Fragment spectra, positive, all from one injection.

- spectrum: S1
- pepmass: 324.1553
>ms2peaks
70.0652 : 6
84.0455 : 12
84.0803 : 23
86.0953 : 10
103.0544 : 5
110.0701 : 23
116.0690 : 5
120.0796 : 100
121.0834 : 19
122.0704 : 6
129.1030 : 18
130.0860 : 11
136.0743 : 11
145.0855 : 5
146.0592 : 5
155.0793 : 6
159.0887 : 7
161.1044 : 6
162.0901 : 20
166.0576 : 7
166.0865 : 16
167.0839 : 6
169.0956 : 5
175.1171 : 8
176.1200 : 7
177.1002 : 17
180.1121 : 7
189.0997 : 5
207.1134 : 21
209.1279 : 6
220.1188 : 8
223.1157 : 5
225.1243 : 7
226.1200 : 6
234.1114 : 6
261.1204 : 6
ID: C15H22N3O5+; most likely C15H21N3O5 as [M+H]+. No structure assigned. This scan alone may not settle the call. Estimated probability 0.91. Eluted at 62 s.
Candidates for C15H21N3O5 [M+H]+, with the chance of each: Ser-Phe-Ala, CC(NC(=O)C(Cc1ccccc1)NC(=O)C(N)CO)C(=O)O (6%); Ser-Ala-Phe, CC(NC(=O)C(N)CO)C(=O)NC(Cc1ccccc1)C(=O)O (5%); none of these (89%)
Fragment ions: m/z 261.1204 C14H17N2O3+; m/z 234.1114 C13H16NO3+; m/z 209.1279 C11H17N2O2+; m/z 189.0997 C11H13N2O+; m/z 180.1121 C9H14N3O+; m/z 177.1002 C10H13N2O+; m/z 169.0956 C8H13N2O2+; m/z 167.0839 C13H11+; m/z 162.0901 C10H12NO+; m/z 155.0793 C7H11N2O2+; m/z 146.0592 C9H8NO+; m/z 145.0855 C7H13O3+; m/z 136.0743 C8H10NO+; m/z 130.0860 C6H12NO2+; m/z 122.0704 C6H8N3+; m/z 116.0690 C5H10NO2+; m/z 110.0701 C5H8N3+; m/z 103.0544 C8H7+; m/z 86.0953 C5H12N+; m/z 84.0803 C5H10N+; m/z 70.0652 C4H8N+

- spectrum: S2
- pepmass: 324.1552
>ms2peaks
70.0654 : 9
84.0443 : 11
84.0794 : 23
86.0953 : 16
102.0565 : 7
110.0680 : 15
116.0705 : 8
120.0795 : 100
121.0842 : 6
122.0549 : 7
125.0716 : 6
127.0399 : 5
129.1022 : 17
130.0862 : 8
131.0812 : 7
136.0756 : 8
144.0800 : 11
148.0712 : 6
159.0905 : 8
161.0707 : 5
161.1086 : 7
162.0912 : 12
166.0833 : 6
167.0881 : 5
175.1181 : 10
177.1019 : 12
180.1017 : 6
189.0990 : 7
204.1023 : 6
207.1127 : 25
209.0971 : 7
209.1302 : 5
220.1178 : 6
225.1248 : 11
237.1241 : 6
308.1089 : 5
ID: C15H22N3O5+; most likely C15H21N3O5 as [M+H]+. No structure assigned. Estimated probability 0.92. Eluted at 65 s.
Candidates for C15H21N3O5 [M+H]+, with the chance of each: Ser-Phe-Ala, CC(NC(=O)C(Cc1ccccc1)NC(=O)C(N)CO)C(=O)O (6%); Ser-Ala-Phe, CC(NC(=O)C(N)CO)C(=O)NC(Cc1ccccc1)C(=O)O (5%); none of these (89%)
Fragment ions: m/z 225.1248 C14H15N3+•; m/z 220.1178 C9H18NO5+; m/z 207.1127 C11H15N2O2+; m/z 180.1017 C10H14NO2+; m/z 177.1019 C10H13N2O+; m/z 162.0912 C10H12NO+; m/z 161.0707 C9H9N2O+; m/z 159.0905 C10H11N2+; m/z 148.0712 C4H10N3O3+; m/z 144.0800 C10H10N+; m/z 136.0756 C8H10NO+; m/z 131.0812 C5H11N2O2+; m/z 130.0862 C6H12NO2+; m/z 129.1022 C6H13N2O+; m/z 116.0705 C5H10NO2+; m/z 86.0953 C5H12N+; m/z 84.0794 C5H10N+; m/z 84.0443 C4H6NO+; m/z 70.0654 C4H8N+

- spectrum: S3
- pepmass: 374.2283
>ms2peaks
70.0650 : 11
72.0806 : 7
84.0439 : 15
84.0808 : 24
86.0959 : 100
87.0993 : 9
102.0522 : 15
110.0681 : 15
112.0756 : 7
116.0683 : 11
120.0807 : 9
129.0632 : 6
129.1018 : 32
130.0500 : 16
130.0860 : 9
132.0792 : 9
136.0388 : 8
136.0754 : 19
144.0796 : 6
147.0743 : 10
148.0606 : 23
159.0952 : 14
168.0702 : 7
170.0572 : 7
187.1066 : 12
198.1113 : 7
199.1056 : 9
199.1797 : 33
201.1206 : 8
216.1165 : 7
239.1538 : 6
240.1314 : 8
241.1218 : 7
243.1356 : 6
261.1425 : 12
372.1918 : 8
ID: Best ion formula, uncertain: C17H32N3O6+. Estimated probability 0.58. Eluted at 83 s.
Candidates for C17H31N3O6 [M+H]+, with the chance of each: Leu-Leu-Glu, CC(C)CC(N)C(=O)NC(CC(C)C)C(=O)NC(CCC(=O)O)C(=O)O (21%); Ile-Ile-Glu, CCC(C)C(N)C(=O)NC(C(=O)NC(CCC(=O)O)C(=O)O)C(C)CC (9%); Leu-Ile-Glu, CCC(C)C(NC(=O)C(N)CC(C)C)C(=O)NC(CCC(=O)O)C(=O)O (6%); Ile-Leu-Glu, CCC(C)C(N)C(=O)NC(CC(C)C)C(=O)NC(CCC(=O)O)C(=O)O (5%); Leu-Glu-Ile, CCC(C)C(NC(=O)C(CCC(=O)O)NC(=O)C(N)CC(C)C)C(=O)O (3%); none of these (56%)
Fragment ions: m/z 261.1425 C11H21N2O5+; m/z 243.1356 C16H19O2+; m/z 241.1218 C16H17O2+; m/z 240.1314 C11H18N3O3+; m/z 239.1538 C16H19N2+; m/z 201.1206 C9H17N2O3+; m/z 199.1797 C11H23N2O+; m/z 199.1056 C9H15N2O3+; m/z 198.1113 C10H16NO3+; m/z 187.1066 C8H15N2O3+; m/z 148.0606 C5H10NO4+; m/z 147.0743 C5H11N2O3+; m/z 144.0796 C10H10N+; m/z 136.0754 C8H10NO+; m/z 136.0388 C7H6NO2+; m/z 132.0792 C9H10N+; m/z 130.0860 C6H12NO2+; m/z 130.0500 C5H8NO3+; m/z 129.1018 C6H13N2O+; m/z 112.0756 C6H10NO+; m/z 86.0959 C5H12N+; m/z 84.0808 C5H10N+; m/z 84.0439 C4H6NO+; m/z 72.0806 C4H10N+; m/z 70.0650 C4H8N+

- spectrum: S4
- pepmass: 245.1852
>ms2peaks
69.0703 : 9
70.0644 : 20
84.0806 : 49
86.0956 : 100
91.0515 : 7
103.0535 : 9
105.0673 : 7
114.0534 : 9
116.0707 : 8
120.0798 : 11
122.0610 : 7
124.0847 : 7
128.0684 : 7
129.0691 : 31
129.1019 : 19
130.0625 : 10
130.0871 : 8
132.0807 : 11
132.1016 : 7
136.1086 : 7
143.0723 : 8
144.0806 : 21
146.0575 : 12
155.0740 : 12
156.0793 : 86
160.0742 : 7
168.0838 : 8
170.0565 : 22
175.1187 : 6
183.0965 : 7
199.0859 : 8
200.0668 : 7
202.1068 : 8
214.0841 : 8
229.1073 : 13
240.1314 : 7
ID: C12H25N2O3+; most likely C12H24N2O3 as [M+H]+. No structure assigned. Class: Carboxylic acids and derivatives. Estimated probability 0.81. Eluted at 85 s.
Candidates for C12H24N2O3 [M+H]+, with the chance of each: Leucylleucine, CC(C)CC(N)C(=O)NC(CC(C)C)C(=O)O (7%); H-Leu-Ile-OH, CCC(C)C(NC(=O)C(N)CC(C)C)C(=O)O (4%); none of these (89%)
Fragment ions: m/z 132.1016 C6H14NO2+; m/z 132.0807 C9H10N+; m/z 129.1019 C6H13N2O+; m/z 129.0691 C10H9+; m/z 116.0707 C5H10NO2+; m/z 114.0534 C5H8NO2+; m/z 103.0535 C8H7+; m/z 86.0956 C5H12N+; m/z 84.0806 C5H10N+; m/z 70.0644 C4H8N+; m/z 69.0703 C5H9+

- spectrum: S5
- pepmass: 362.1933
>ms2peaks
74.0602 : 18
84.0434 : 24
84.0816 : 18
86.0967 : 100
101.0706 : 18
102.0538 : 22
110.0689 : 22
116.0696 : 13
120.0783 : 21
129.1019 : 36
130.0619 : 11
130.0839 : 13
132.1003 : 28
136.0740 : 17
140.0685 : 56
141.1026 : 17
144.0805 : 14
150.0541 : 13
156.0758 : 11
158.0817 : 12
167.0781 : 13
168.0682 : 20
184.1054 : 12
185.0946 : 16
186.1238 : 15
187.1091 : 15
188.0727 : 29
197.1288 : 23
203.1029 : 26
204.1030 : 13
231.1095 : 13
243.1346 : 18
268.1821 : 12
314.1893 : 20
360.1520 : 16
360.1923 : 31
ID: C15H28N3O7+; most likely C15H27N3O7 as [M+H]+. No structure assigned. Estimated probability 0.71. Eluted at 61 s.
Fragment ions: m/z 243.1346 C14H17N3O+•; m/z 231.1095 C13H15N2O2+; m/z 185.0946 C13H13O+; m/z 184.1054 C8H14N3O2+; m/z 168.0682 C11H8N2+•; m/z 158.0817 C10H10N2+•; m/z 156.0758 C6H10N3O2+; m/z 150.0541 C8H8NO2+; m/z 144.0805 C10H10N+; m/z 140.0685 C7H10NO2+; m/z 136.0740 C8H10NO+; m/z 132.1003 C6H14NO2+; m/z 129.1019 C6H13N2O+; m/z 116.0696 C5H10NO2+; m/z 102.0538 C4H8NO2+; m/z 101.0706 C4H9N2O+; m/z 86.0967 C5H12N+; m/z 84.0434 C4H6NO+; m/z 74.0602 C3H8NO+

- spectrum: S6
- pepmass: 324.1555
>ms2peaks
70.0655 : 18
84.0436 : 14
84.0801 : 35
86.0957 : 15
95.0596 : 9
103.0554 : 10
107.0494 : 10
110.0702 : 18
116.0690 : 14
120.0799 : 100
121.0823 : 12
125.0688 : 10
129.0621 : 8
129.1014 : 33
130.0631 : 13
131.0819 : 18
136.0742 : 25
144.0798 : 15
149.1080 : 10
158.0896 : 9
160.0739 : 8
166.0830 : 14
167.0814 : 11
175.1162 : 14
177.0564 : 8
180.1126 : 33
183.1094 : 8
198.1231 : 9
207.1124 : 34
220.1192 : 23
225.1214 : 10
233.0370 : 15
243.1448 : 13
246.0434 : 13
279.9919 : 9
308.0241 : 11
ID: Tentatively Ser-Ala-Phe, CC(NC(=O)C(N)CO)C(=O)NC(Cc1ccccc1)C(=O)O or a related isomer (C15H21N3O5, [M+H]+). This scan alone may not settle the call. Estimated probability 0.52. Eluted at 75 s.
Candidates for C15H21N3O5 [M+H]+, with the chance of each: Ser-Ala-Phe, CC(NC(=O)C(N)CO)C(=O)NC(Cc1ccccc1)C(=O)O (11%); Ala-Ser-Phe, CC(N)C(=O)NC(CO)C(=O)NC(Cc1ccccc1)C(=O)O (5%); none of these (84%)
Fragment ions: m/z 225.1214 C11H17N2O3+; m/z 220.1192 C12H16N2O2+•; m/z 207.1124 C11H15N2O2+; m/z 198.1231 C9H16N3O2+; m/z 180.1126 C9H14N3O+; m/z 167.0814 C8H11N2O2+; m/z 160.0739 C10H10NO+; m/z 144.0798 C10H10N+; m/z 136.0742 C8H10NO+; m/z 130.0631 C9H8N+; m/z 129.1014 C6H13N2O+; m/z 116.0690 C5H10NO2+; m/z 110.0702 C5H8N3+; m/z 107.0494 C7H7O+; m/z 95.0596 C5H7N2+; m/z 86.0957 C5H12N+; m/z 84.0801 C5H10N+; m/z 84.0436 C4H6NO+; m/z 70.0655 C4H8N+

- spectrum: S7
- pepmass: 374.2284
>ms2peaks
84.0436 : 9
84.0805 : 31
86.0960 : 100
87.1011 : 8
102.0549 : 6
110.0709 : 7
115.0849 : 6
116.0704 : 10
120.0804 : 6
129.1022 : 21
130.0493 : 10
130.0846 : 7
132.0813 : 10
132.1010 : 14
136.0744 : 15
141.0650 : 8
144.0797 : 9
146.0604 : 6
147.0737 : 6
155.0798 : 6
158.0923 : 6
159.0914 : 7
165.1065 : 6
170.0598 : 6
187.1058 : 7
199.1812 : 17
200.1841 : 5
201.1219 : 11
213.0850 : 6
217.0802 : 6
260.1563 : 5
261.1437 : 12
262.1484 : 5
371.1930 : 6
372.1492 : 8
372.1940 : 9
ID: Tentatively Leu-Ile-Glu, CCC(C)C(NC(=O)C(N)CC(C)C)C(=O)NC(CCC(=O)O)C(=O)O or a related isomer (C17H31N3O6, [M+H]+). Estimated probability 0.51. Eluted at 78 s.
Candidates for C17H31N3O6 [M+H]+, with the chance of each: Leu-Leu-Glu, CC(C)CC(N)C(=O)NC(CC(C)C)C(=O)NC(CCC(=O)O)C(=O)O (9%); Leu-Ile-Glu, CCC(C)C(NC(=O)C(N)CC(C)C)C(=O)NC(CCC(=O)O)C(=O)O (5%); Ile-Leu-Glu, CCC(C)C(N)C(=O)NC(CC(C)C)C(=O)NC(CCC(=O)O)C(=O)O (5%); Ile-Ile-Glu, CCC(C)C(N)C(=O)NC(C(=O)NC(CCC(=O)O)C(=O)O)C(C)CC (5%); Ile-Glu-Ile, CCC(C)C(N)C(=O)NC(CCC(=O)O)C(=O)NC(C(=O)O)C(C)CC (4%); none of these (72%)
Fragment ions: m/z 261.1437 C11H21N2O5+; m/z 217.0802 C8H13N2O5+; m/z 213.0850 C9H13N2O4+; m/z 201.1219 C9H17N2O3+; m/z 187.1058 C8H15N2O3+; m/z 170.0598 C11H8NO+; m/z 159.0914 C10H11N2+; m/z 155.0798 C7H11N2O2+; m/z 144.0797 C10H10N+; m/z 141.0650 C6H9N2O2+; m/z 136.0744 C8H10NO+; m/z 132.1010 C6H14NO2+; m/z 130.0846 C6H12NO2+; m/z 130.0493 C5H8NO3+; m/z 129.1022 C6H13N2O+; m/z 116.0704 C5H10NO2+; m/z 115.0849 C5H11N2O+; m/z 110.0709 C5H8N3+; m/z 102.0549 C4H8NO2+; m/z 86.0960 C5H12N+; m/z 84.0805 C5H10N+; m/z 84.0436 C4H6NO+

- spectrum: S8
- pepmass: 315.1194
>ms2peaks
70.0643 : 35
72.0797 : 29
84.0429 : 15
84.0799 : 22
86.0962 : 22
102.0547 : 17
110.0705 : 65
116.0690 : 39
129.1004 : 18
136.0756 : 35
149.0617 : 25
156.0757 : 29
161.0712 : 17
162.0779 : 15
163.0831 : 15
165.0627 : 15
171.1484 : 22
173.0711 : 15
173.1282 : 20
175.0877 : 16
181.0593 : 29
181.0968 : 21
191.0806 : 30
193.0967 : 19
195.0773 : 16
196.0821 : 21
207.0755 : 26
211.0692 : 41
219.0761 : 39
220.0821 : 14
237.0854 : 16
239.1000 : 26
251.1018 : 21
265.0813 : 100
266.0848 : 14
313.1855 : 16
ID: Best ion formula, uncertain: C13H19N2O7+. Estimated probability 0.69. Eluted at 64 s.
Candidates for C13H18N2O7 [M+H]+, with the chance of each: COC1=C(NC(CO)C(=O)O)CC(CO)=CC1=NCC(=O)O (8%); COC(=O)NN1C(C)=C(C(=O)OC)C2(CCOC2=O)C1(C)O (3%); none of these (89%)
Fragment ions: m/z 265.0813 C12H13N2O5+; m/z 251.1018 C12H15N2O4+; m/z 239.1000 C11H15N2O4+; m/z 237.0854 C11H13N2O4+; m/z 219.0761 C11H11N2O3+; m/z 211.0692 C9H11N2O4+; m/z 207.0755 C10H11N2O3+; m/z 196.0821 C9H12N2O3+•; m/z 193.0967 C10H13N2O2+; m/z 191.0806 C10H11N2O2+; m/z 181.0968 C9H13N2O2+; m/z 181.0593 C8H9N2O3+; m/z 162.0779 C9H10N2O+•; m/z 136.0756 C8H10NO+; m/z 129.1004 C6H13N2O+; m/z 116.0690 C5H10NO2+; m/z 102.0547 C4H8NO2+; m/z 86.0962 C5H12N+; m/z 84.0799 C5H10N+; m/z 84.0429 C4H6NO+; m/z 72.0797 C4H10N+; m/z 70.0643 C4H8N+

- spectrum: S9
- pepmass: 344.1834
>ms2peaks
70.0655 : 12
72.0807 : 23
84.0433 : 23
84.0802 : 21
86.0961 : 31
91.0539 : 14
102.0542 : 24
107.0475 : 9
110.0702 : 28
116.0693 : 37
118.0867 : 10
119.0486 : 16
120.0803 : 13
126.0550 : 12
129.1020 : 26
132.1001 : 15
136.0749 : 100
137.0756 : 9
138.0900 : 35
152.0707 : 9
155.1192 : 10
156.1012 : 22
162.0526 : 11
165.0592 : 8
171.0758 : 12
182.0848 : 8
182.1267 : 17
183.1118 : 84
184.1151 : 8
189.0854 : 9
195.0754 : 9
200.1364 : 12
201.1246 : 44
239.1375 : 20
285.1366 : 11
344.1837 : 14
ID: Low-mass fragments fit 129.1020 C6H13N2O+, 126.0550 C6H8NO2+, 116.0693 C5H10NO2+, 102.0542 C4H8NO2+, 91.0539 C7H7+, 86.0961 C5H12N+, 84.0802 C5H10N+, 84.0433 C4H6NO+, 72.0807 C4H10N+, 70.0655 C4H8N+. Often a marker: 86.0961 (leucine or isoleucine immonium), 84.0802 (lysine or pipecolate immonium), 84.0433 (glutamate or glutamine fragment); isomers are possible. Formula: undetermined. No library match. Eluted at 61 s.

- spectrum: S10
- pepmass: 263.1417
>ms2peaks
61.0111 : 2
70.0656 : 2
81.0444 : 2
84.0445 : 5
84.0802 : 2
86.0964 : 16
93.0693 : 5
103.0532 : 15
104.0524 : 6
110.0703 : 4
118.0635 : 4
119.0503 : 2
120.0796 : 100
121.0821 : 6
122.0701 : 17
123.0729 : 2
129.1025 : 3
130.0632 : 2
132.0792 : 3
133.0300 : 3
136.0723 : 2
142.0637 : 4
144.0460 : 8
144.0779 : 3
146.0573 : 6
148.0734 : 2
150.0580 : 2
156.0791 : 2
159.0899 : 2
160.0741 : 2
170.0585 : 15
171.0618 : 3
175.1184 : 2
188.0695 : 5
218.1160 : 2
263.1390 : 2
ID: Low-mass fragments fit 103.0532 C8H7+, 93.0693 C7H9+, 86.0964 C5H12N+. Often a marker: 86.0964 (leucine or isoleucine immonium); isomers are possible. Ranked ion formulas (unconfirmed): C11H23N2O3S+, score 0.17. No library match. Eluted at 77 s.

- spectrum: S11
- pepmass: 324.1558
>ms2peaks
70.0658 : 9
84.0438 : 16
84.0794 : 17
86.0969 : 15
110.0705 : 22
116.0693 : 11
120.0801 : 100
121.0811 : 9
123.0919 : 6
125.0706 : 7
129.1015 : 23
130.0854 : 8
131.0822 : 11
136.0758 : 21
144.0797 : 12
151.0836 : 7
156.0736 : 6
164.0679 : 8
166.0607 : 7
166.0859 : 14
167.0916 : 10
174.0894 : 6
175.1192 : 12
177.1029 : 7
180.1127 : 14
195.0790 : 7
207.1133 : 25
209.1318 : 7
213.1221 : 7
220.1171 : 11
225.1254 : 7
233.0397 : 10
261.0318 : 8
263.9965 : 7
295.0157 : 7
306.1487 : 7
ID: C15H22N3O5+; most likely C15H21N3O5 as [M+H]+. No structure assigned. This scan alone may not settle the call. Estimated probability 0.91. Eluted at 68 s.
Candidates for C15H21N3O5 [M+H]+, with the chance of each: Ser-Phe-Ala, CC(NC(=O)C(Cc1ccccc1)NC(=O)C(N)CO)C(=O)O (6%); Ser-Ala-Phe, CC(NC(=O)C(N)CO)C(=O)NC(Cc1ccccc1)C(=O)O (5%); none of these (89%)
Fragment ions: m/z 220.1171 C9H18NO5+; m/z 213.1221 C10H17N2O3+; m/z 195.0790 C14H11O+; m/z 180.1127 C9H14N3O+; m/z 174.0894 C11H12NO+; m/z 166.0859 C9H12NO2+; m/z 166.0607 C7H8N3O2+; m/z 144.0797 C10H10N+; m/z 136.0758 C8H10NO+; m/z 130.0854 C6H12NO2+; m/z 129.1015 C6H13N2O+; m/z 125.0706 C6H9N2O+; m/z 123.0919 C7H11N2+; m/z 116.0693 C5H10NO2+; m/z 110.0705 C5H8N3+; m/z 86.0969 C5H12N+; m/z 84.0794 C5H10N+; m/z 84.0438 C4H6NO+; m/z 70.0658 C4H8N+

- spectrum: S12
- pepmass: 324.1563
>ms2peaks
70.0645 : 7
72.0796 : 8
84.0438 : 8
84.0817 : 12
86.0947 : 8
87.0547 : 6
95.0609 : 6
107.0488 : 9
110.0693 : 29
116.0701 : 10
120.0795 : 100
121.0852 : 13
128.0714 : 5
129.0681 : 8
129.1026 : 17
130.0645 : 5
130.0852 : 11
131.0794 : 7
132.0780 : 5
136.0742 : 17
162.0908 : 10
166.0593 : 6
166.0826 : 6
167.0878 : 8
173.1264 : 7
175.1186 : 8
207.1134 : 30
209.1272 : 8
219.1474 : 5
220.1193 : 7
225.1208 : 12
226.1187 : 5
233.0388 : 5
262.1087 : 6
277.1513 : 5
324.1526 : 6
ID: C15H22N3O5+; most likely C15H21N3O5 as [M+H]+. No structure assigned. This scan alone may not settle the call. Estimated probability 0.91. Eluted at 63 s.
Candidates for C15H21N3O5 [M+H]+, with the chance of each: Ser-Phe-Ala, CC(NC(=O)C(Cc1ccccc1)NC(=O)C(N)CO)C(=O)O (6%); Ser-Ala-Phe, CC(NC(=O)C(N)CO)C(=O)NC(Cc1ccccc1)C(=O)O (5%); none of these (89%)
Fragment ions: m/z 324.1526 C15H22N3O5+ precursor; m/z 225.1208 C11H17N2O3+; m/z 219.1474 C13H19N2O+; m/z 209.1272 C11H17N2O2+; m/z 173.1264 C8H17N2O2+; m/z 166.0593 C7H8N3O2+; m/z 162.0908 C10H12NO+; m/z 136.0742 C8H10NO+; m/z 131.0794 C5H11N2O2+; m/z 130.0852 C6H12NO2+; m/z 130.0645 C9H8N+; m/z 129.0681 C10H9+; m/z 116.0701 C5H10NO2+; m/z 110.0693 C5H8N3+; m/z 107.0488 C7H7O+; m/z 95.0609 C5H7N2+; m/z 87.0547 C3H7N2O+; m/z 86.0947 C5H12N+; m/z 84.0438 C4H6NO+; m/z 72.0796 C4H10N+; m/z 70.0645 C4H8N+

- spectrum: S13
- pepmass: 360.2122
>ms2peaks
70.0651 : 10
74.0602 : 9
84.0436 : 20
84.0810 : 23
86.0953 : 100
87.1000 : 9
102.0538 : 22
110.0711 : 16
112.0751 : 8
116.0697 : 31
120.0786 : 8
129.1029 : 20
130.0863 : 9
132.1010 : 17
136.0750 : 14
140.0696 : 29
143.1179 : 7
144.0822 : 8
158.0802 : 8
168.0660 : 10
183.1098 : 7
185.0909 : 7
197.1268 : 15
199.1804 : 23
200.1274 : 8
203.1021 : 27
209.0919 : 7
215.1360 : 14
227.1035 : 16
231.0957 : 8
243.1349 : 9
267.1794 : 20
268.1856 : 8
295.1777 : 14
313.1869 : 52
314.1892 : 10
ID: C16H30N3O6+; most likely C16H29N3O6 as [M+H]+. No structure assigned. Estimated probability 0.73. Eluted at 72 s.
Fragment ions: m/z 267.1794 C12H27O6+; m/z 231.0957 C9H15N2O5+; m/z 215.1360 C10H19N2O3+; m/z 203.1021 C8H15N2O4+; m/z 200.1274 C10H18NO3+; m/z 199.1804 C11H23N2O+; m/z 197.1268 C10H17N2O2+; m/z 185.0909 C8H13N2O3+; m/z 168.0660 C11H8N2+•; m/z 158.0802 C7H12NO3+; m/z 143.1179 C7H15N2O+; m/z 140.0696 C7H10NO2+; m/z 136.0750 C8H10NO+; m/z 132.1010 C6H14NO2+; m/z 130.0863 C6H12NO2+; m/z 116.0697 C5H10NO2+; m/z 112.0751 C6H10NO+; m/z 110.0711 C5H8N3+; m/z 102.0538 C4H8NO2+; m/z 86.0953 C5H12N+; m/z 84.0810 C5H10N+; m/z 84.0436 C4H6NO+; m/z 74.0602 C3H8NO+; m/z 70.0651 C4H8N+

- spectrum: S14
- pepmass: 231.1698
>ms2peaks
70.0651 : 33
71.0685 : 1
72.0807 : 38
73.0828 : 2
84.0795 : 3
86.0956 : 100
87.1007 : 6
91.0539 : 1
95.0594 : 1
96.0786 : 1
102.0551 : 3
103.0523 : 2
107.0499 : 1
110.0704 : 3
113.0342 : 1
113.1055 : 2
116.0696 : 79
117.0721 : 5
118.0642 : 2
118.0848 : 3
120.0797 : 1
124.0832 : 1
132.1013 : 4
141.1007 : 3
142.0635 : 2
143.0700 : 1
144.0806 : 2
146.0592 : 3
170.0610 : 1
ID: Tentatively H-Ile-Val-OH, CCC(C)C(N)C(=O)NC(C(=O)O)C(C)C or a related isomer (C11H22N2O3, [M+H]+). Class: Carboxylic acids and derivatives. Estimated probability 0.59. Eluted at 64 s.
Candidates for C11H22N2O3 [M+H]+, with the chance of each: H-Ile-Val-OH, CCC(C)C(N)C(=O)NC(C(=O)O)C(C)C (11%); Leucylvaline, CC(C)CC(N)C(=O)NC(C(=O)O)C(C)C (9%); none of these (80%)
Fragment ions: m/z 132.1013 C6H14NO2+; m/z 116.0696 C5H10NO2+; m/z 86.0956 C5H12N+; m/z 72.0807 C4H10N+; m/z 70.0651 C4H8N+

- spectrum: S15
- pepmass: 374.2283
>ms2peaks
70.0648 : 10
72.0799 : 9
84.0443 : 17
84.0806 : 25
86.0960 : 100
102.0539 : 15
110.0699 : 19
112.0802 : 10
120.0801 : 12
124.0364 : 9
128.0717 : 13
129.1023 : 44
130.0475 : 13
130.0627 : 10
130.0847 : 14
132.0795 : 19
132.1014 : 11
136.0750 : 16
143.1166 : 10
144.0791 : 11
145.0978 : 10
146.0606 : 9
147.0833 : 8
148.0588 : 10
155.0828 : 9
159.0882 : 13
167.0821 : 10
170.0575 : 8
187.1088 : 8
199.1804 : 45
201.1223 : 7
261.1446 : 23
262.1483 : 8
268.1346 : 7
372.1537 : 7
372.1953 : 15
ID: Best ion formula, uncertain: C17H32N3O6+. Estimated probability 0.57. Eluted at 80 s.
Candidates for C17H31N3O6 [M+H]+, with the chance of each: Ile-Ile-Glu, CCC(C)C(N)C(=O)NC(C(=O)NC(CCC(=O)O)C(=O)O)C(C)CC (19%); Leu-Leu-Glu, CC(C)CC(N)C(=O)NC(CC(C)C)C(=O)NC(CCC(=O)O)C(=O)O (12%); Ile-Glu-Ile, CCC(C)C(N)C(=O)NC(CCC(=O)O)C(=O)NC(C(=O)O)C(C)CC (7%); Leu-Ile-Glu, CCC(C)C(NC(=O)C(N)CC(C)C)C(=O)NC(CCC(=O)O)C(=O)O (4%); Ile-Leu-Glu, CCC(C)C(N)C(=O)NC(CC(C)C)C(=O)NC(CCC(=O)O)C(=O)O (3%); none of these (55%)
Fragment ions: m/z 201.1223 C9H17N2O3+; m/z 199.1804 C11H23N2O+; m/z 148.0588 C5H10NO4+; m/z 144.0791 C10H10N+; m/z 143.1166 C7H15N2O+; m/z 136.0750 C8H10NO+; m/z 132.1014 C6H14NO2+; m/z 132.0795 C9H10N+; m/z 130.0847 C6H12NO2+; m/z 129.1023 C6H13N2O+; m/z 110.0699 C5H8N3+; m/z 102.0539 C4H8NO2+; m/z 86.0960 C5H12N+; m/z 84.0806 C5H10N+; m/z 84.0443 C4H6NO+; m/z 72.0799 C4H10N+; m/z 70.0648 C4H8N+

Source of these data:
Source: Homo sapiens
MS platform: maXis
Study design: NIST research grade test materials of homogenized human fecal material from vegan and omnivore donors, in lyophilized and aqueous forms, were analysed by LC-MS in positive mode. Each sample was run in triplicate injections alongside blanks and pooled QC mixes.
Method: positive polarity, maXis Q-TOF
Material: homogenized human fecal material
Data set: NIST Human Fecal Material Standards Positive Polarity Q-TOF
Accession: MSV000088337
